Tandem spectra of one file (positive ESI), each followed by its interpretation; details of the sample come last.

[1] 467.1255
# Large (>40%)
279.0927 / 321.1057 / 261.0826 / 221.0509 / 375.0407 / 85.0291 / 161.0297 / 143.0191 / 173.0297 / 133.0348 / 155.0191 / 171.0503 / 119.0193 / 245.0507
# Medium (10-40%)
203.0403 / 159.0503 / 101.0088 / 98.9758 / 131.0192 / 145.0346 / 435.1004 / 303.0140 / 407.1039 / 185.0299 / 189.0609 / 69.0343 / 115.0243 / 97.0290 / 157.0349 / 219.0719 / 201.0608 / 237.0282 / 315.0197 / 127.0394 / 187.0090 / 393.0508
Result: Losses from the precursor: CH4O to 435.1004, C2H4O2 to 407.1039, C12H20O10 to 143.0191. By mass alone: 127.0394 C6H7O3+, 97.0290 C5H5O2+, 85.0291 C4H5O2+. Formula: undetermined. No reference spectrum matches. Collision energy 27.5.

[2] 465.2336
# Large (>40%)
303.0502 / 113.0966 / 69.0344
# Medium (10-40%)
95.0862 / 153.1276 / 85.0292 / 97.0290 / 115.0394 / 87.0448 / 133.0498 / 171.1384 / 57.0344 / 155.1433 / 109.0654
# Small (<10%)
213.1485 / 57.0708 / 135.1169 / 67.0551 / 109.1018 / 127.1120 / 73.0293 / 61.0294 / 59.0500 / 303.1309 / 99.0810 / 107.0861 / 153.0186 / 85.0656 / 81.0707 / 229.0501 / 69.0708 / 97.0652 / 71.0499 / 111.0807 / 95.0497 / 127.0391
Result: Composition C21H37O11+; not identified further. Estimated probability 1.00. Collision energy 27.5.
Peaks:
- 229.0501 C13H9O4+
- 213.1485 C12H21O3+
- 171.1384 C10H19O2+
- 155.1433 C10H19O+
- 153.1276 C10H17O+
- 153.0186 C7H5O4+
- 135.1169 C10H15+
- 133.0498 C5H9O4+
- 127.1120 C8H15O+
- 115.0394 C5H7O3+
- 113.0966 C7H13O+
- 109.1018 C8H13+
- 109.0654 C7H9O+
- 107.0861 C8H11+
- 99.0810 C6H11O+
- 97.0652 C6H9O+
- 97.0290 C5H5O2+
- 95.0862 C7H11+
- 87.0448 C4H7O2+
- 85.0656 C5H9O+
- 85.0292 C4H5O2+
- 81.0707 C6H9+
- 73.0293 C3H5O2+
- 69.0708 C5H9+
- 69.0344 C4H5O+
- 67.0551 C5H7+
- 61.0294 C2H5O2+
- 59.0500 C3H7O+
- 57.0708 C4H9+
- 57.0344 C3H5O+

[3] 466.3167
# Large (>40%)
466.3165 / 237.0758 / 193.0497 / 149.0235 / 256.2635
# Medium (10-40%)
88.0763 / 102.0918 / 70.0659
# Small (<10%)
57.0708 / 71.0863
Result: Tentative formulas, best first: C26H44NO6+, score 0.88. Under C26H44NO6+: peaks explained: 256.2635 C16H34NO+, 237.0758 C12H13O5+, 193.0497 C10H9O4+, 149.0235 C8H5O3+, 102.0918 C5H12NO+, 88.0763 C4H10NO+, 71.0863 C5H11+, 70.0659 C4H8N+, 57.0708 C4H9+. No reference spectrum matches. Collision energy 27.5.

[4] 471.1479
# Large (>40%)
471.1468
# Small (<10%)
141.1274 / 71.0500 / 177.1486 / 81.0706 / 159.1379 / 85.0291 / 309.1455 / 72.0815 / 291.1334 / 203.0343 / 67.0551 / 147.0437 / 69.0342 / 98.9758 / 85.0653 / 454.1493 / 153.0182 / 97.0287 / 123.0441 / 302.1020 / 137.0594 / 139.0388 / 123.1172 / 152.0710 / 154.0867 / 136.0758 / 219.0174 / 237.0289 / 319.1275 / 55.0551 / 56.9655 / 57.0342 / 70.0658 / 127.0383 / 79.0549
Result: Losses from the precursor: C12H20O10 to 147.0437. By mass alone: 154.0867 C8H12NO2+, 152.0710 C8H10NO2+, 141.1274 C9H17O+, 136.0758 C8H10NO+, 123.1172 C9H15+, 123.0441 C7H7O2+, 97.0287 C5H5O2+, 85.0653 C5H9O+, 85.0291 C4H5O2+, 81.0706 C6H9+, 79.0549 C6H7+, 72.0815 C4H10N+, 70.0658 C4H8N+, 69.0342 C4H5O+, 57.0342 C3H5O+. Formula: undetermined. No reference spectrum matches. Collision energy 27.5.

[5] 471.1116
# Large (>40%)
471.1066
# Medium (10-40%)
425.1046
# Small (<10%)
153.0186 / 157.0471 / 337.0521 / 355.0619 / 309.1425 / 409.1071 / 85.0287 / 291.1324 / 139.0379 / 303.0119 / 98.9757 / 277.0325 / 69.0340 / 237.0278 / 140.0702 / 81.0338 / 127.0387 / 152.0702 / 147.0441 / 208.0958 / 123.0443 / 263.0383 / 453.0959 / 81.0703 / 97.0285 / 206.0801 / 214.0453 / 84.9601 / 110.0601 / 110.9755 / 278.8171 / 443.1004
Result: By mass alone: 123.0443 C7H7O2+, 110.0601 C6H8NO+, 97.0285 C5H5O2+, 85.0287 C4H5O2+, 81.0703 C6H9+, 81.0338 C5H5O+, 69.0340 C4H5O+. Formula: undetermined. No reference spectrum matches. Collision energy 27.5.

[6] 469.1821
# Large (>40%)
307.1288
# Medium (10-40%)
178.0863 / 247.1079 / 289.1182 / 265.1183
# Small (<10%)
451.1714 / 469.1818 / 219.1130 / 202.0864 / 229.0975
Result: Likely formula C21H28N2O10 ([M+H]+, ion C21H29N2O10+). Estimated probability 0.78. Collision energy 27.5.
Peaks:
- 469.1818 C21H29N2O10+ (precursor)
- 451.1714 C21H27N2O9+
- 307.1288 C15H19N2O5+
- 289.1182 C15H17N2O4+
- 265.1183 C13H17N2O4+
- 247.1079 C13H15N2O3+
- 178.0863 C10H12NO2+

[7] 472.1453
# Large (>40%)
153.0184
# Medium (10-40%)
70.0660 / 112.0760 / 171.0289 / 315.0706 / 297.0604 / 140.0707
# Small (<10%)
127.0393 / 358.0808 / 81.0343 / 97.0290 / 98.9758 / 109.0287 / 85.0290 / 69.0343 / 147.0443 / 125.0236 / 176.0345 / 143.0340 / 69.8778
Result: Likely formula C20H22O12 ([M+NH4]+, ion C20H26NO12+). Estimated probability 0.94. Collision energy 27.5.
Peaks:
- 315.0706 C13H15O9+
- 297.0604 C13H13O8+
- 176.0345 C9H6NO3+
- 171.0289 C7H7O5+
- 153.0184 C7H5O4+
- 147.0443 C9H7O2+
- 127.0393 C6H7O3+
- 125.0236 C6H5O3+
- 109.0287 C6H5O2+
- 97.0290 C5H5O2+
- 85.0290 C4H5O2+
- 81.0343 C5H5O+
- 69.0343 C4H5O+
Chance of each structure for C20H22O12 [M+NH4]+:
- COc1cc(OC2OC(COC(=O)c3cc(O)c(O)c(O)c3)C(O)C(O)C2O)ccc1O: 0.19
- other: 0.81

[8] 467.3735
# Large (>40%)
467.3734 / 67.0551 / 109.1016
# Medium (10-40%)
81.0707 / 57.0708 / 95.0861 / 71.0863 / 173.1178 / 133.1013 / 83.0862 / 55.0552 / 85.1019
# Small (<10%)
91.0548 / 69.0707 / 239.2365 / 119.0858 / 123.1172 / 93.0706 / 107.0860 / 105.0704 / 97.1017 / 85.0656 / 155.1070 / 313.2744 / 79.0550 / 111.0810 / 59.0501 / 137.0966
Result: Tentative composition C28H51O5+. Estimated probability 0.81. Collision energy 27.5.
Peaks:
- 467.3734 C28H51O5+ (precursor)
- 173.1178 C9H17O3+
- 133.1013 C10H13+
- 123.1172 C9H15+
- 119.0858 C9H11+
- 109.1016 C8H13+
- 107.0860 C8H11+
- 105.0704 C8H9+
- 97.1017 C7H13+
- 95.0861 C7H11+
- 93.0706 C7H9+
- 91.0548 C7H7+
- 85.1019 C6H13+
- 83.0862 C6H11+
- 81.0707 C6H9+
- 71.0863 C5H11+
- 69.0707 C5H9+
- 67.0551 C5H7+
- 57.0708 C4H9+
- 55.0552 C4H7+

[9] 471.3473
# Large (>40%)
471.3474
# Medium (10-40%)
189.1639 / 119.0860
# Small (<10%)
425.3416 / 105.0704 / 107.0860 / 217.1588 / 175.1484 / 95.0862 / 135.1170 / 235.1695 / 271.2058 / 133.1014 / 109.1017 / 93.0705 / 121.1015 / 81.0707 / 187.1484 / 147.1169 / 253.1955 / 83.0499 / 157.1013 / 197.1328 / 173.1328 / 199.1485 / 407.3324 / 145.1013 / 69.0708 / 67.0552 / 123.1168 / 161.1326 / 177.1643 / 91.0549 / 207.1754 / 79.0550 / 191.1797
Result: [M+H]+ of C30H46O4, probably enoxolone, CC1(C(=O)O)CCC2(C)CCC3(C)C(=CC(=O)C4C5(C)CCC(O)C(C)(C)C5CCC43C)C2C1. Class: Prenol lipids. Estimated probability 0.86. Collision energy 27.5.
Peaks:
- 471.3474 C30H47O4+ (precursor)
- 425.3416 C29H45O2+
- 407.3324 C29H43O+
- 271.2058 C19H27O+
- 253.1955 C19H25+
- 235.1695 C15H23O2+
- 217.1588 C15H21O+
- 207.1754 C14H23O+
- 199.1485 C15H19+
- 197.1328 C15H17+
- 191.1797 C14H23+
- 189.1639 C14H21+
- 187.1484 C14H19+
- 177.1643 C13H21+
- 175.1484 C13H19+
- 173.1328 C13H17+
- 161.1326 C12H17+
- 157.1013 C12H13+
- 147.1169 C11H15+
- 145.1013 C11H13+
- 135.1170 C10H15+
- 133.1014 C10H13+
- 123.1168 C9H15+
- 121.1015 C9H13+
- 119.0860 C9H11+
- 109.1017 C8H13+
- 107.0860 C8H11+
- 105.0704 C8H9+
- 95.0862 C7H11+
- 93.0705 C7H9+
- 91.0549 C7H7+
- 83.0499 C5H7O+
- 81.0707 C6H9+
- 79.0550 C6H7+
- 69.0708 C5H9+
- 67.0552 C5H7+
Chance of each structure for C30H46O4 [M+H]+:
- enoxolone, CC1(C(=O)O)CCC2(C)CCC3(C)C(=CC(=O)C4C5(C)CCC(O)C(C)(C)C5CCC43C)C2C1: 0.86
- other: 0.14

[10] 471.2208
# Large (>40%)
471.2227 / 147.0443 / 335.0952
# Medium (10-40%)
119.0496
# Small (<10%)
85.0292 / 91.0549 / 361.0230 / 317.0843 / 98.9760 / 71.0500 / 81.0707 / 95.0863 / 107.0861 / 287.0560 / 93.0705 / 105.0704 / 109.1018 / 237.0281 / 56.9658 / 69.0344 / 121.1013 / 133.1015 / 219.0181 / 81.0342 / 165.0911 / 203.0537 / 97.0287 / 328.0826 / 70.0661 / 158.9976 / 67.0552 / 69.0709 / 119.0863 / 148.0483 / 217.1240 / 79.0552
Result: Tentative composition C21H36NaO10+. Estimated probability 0.59. Collision energy 27.5.
Peaks:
- 471.2227 C21H36NaO10+ (precursor)
- 335.0952 C11H20NaO10+
- 317.0843 C11H18NaO9+
- 203.0537 C6H12NaO6+
- 165.0911 C10H13O2+
- 147.0443 C9H7O2+
- 133.1015 C10H13+
- 121.1013 C9H13+
- 119.0496 C8H7O+
- 109.1018 C8H13+
- 107.0861 C8H11+
- 105.0704 C8H9+
- 95.0863 C7H11+
- 93.0705 C7H9+
- 91.0549 C7H7+
- 85.0292 C4H5O2+
- 81.0707 C6H9+
- 81.0342 C5H5O+
- 71.0500 C4H7O+
- 69.0344 C4H5O+

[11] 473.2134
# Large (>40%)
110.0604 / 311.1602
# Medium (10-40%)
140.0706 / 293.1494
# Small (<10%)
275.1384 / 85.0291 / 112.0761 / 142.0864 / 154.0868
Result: Losses from the precursor: C6H10O5 to 311.1602, C6H12O6 to 293.1494. Tentative formulas, best first: C21H33N2O10+, score 0.55. Under C21H33N2O10+: fragment formulas: 311.1602 C15H23N2O5+, 293.1494 C15H21N2O4+, 140.0706 C7H10NO2+, 110.0604 C6H8NO+, 85.0291 C4H5O2+. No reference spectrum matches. Collision energy 27.5.

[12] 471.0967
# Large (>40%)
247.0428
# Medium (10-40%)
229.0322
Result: Tentative formulas, best first: C20H23O11S+, score 0.23; C21H19N4O7S+, score 0.20. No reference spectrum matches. Collision energy 27.5.

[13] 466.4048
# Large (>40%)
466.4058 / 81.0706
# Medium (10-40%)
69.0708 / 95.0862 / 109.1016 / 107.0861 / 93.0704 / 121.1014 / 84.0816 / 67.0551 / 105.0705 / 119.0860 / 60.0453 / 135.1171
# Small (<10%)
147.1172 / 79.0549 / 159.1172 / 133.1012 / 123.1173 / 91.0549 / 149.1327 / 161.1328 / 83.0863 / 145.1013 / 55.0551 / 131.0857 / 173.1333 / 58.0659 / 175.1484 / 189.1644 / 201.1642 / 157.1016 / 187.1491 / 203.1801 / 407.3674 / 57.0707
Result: By mass alone: 173.1333 C13H17+, 161.1328 C12H17+, 159.1172 C12H15+, 157.1016 C12H13+, 149.1327 C11H17+, 147.1172 C11H15+, 145.1013 C11H13+, 135.1171 C10H15+, 133.1012 C10H13+, 131.0857 C10H11+, 123.1173 C9H15+, 121.1014 C9H13+, 119.0860 C9H11+, 109.1016 C8H13+, 107.0861 C8H11+, 105.0705 C8H9+, 95.0862 C7H11+, 93.0704 C7H9+, 91.0549 C7H7+, 84.0816 C5H10N+, 83.0863 C6H11+, 81.0706 C6H9+, 79.0549 C6H7+. Possible markers: 84.0816 (lysine or pipecolate immonium). Formula: undetermined. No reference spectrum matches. Collision energy 27.5.

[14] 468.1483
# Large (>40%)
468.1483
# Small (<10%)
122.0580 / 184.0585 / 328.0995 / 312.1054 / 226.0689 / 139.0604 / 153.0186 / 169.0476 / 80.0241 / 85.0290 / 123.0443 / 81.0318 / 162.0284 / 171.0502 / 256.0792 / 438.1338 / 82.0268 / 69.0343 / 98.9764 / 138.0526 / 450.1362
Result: By mass alone: 123.0443 C7H7O2+, 85.0290 C4H5O2+, 80.0241 C3H2N3+. Tentative formulas, best first: C19H27NNaO11+, score 0.47. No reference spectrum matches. Collision energy 27.5.

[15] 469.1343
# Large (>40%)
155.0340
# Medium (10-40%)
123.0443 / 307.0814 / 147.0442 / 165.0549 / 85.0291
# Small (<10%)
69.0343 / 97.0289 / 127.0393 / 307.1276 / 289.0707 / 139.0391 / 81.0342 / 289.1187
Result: Likely formula C21H24O12 ([M+H]+, ion C21H25O12+). Class: Flavonoids. Estimated probability 1.00. Collision energy 27.5.
Peaks:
- 307.0814 C15H15O7+
- 289.0707 C15H13O6+
- 165.0549 C9H9O3+
- 155.0340 C7H7O4+
- 147.0442 C9H7O2+
- 127.0393 C6H7O3+
- 123.0443 C7H7O2+
- 97.0289 C5H5O2+
- 85.0291 C4H5O2+
- 69.0343 C4H5O+
Chance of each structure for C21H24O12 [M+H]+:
- OCC1OC(Oc2c(O)cc(O)c3c2OC(c2ccc(O)c(O)c2)C(O)C3)C(O)C(O)C1O: 0.13
- other: 0.87

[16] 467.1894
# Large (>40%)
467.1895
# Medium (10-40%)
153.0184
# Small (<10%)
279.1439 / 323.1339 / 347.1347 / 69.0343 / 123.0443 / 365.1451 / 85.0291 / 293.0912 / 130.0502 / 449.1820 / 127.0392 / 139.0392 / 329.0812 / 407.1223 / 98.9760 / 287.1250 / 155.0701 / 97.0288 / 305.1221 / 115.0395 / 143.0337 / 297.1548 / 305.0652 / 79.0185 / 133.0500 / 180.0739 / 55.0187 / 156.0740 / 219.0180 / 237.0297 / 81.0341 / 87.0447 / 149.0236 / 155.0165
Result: Tentative composition C21H32NaO10+. Estimated probability 0.82. Collision energy 27.5.
Peaks:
- 467.1895 C21H32NaO10+ (precursor)
- 365.1451 C15H25O10+
- 347.1347 C15H23O9+
- 323.1339 C13H23O9+
- 305.1221 C11H22NaO8+
- 297.1548 C12H25O8+
- 287.1250 C15H20NaO4+
- 279.1439 C12H23O7+
- 155.0701 C8H11O3+
- 153.0184 C7H5O4+
- 143.0337 C6H7O4+
- 139.0392 C7H7O3+
- 133.0500 C5H9O4+
- 127.0392 C6H7O3+
- 123.0443 C7H7O2+
- 115.0395 C5H7O3+
- 97.0288 C5H5O2+
- 85.0291 C4H5O2+
- 79.0185 C5H3O+
- 69.0343 C4H5O+
- 55.0187 C3H3O+

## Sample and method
Source given for the study: Camellia sinensis
Mass spectrometer: Q Exactive
Title: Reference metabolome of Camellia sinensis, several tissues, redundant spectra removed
